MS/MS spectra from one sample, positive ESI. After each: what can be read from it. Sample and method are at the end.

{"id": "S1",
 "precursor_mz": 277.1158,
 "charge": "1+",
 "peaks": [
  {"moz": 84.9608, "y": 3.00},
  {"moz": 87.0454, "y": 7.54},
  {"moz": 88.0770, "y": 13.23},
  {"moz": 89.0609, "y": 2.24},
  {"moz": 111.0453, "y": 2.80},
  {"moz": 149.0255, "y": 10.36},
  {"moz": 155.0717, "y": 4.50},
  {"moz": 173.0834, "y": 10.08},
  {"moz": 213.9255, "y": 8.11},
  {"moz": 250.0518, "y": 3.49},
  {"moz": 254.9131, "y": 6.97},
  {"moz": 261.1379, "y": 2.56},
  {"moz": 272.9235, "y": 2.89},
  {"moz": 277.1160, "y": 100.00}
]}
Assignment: The ion is C12H18N2NaO4+. This ion alone may not settle the call. RT 72 s.

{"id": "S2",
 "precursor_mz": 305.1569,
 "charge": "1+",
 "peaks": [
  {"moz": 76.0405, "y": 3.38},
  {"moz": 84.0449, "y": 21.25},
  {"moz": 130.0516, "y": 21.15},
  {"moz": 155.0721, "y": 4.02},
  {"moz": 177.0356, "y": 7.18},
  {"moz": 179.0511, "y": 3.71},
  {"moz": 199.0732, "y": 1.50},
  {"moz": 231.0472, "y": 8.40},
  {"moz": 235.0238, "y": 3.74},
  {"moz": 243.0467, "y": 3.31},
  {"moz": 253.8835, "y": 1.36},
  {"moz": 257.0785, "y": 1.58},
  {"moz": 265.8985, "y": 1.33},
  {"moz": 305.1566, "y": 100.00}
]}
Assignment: Best ion formula, uncertain: C12H26NaO7+. A better scan would help confirm this. RT 73 s.

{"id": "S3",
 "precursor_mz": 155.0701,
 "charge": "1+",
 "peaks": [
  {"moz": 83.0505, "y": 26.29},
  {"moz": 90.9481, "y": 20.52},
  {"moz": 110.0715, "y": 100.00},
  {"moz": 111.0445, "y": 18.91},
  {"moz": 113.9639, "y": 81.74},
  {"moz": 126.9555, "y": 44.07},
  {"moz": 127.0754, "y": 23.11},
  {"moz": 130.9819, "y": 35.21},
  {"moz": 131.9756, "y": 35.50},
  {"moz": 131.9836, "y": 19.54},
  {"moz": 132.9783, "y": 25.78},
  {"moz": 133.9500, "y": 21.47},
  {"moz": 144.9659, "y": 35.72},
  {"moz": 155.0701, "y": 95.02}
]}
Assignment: Best ion formula, uncertain: C8H11O3+. A better scan would help confirm this. Some main peaks are unassigned, so the spectrum may be mixed. RT 75 s.

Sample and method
Source: Homo sapiens
Instrument: Q Exactive
Preparation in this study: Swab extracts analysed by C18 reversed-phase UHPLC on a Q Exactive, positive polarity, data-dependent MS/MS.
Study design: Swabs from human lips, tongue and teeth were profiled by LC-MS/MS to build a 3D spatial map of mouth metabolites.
Material: mouth swab
Method: C18 RP-UHPLC, Q Exactive, positive mode
Title: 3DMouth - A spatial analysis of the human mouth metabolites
Keywords: Human, Swab, Mouth, Teeth
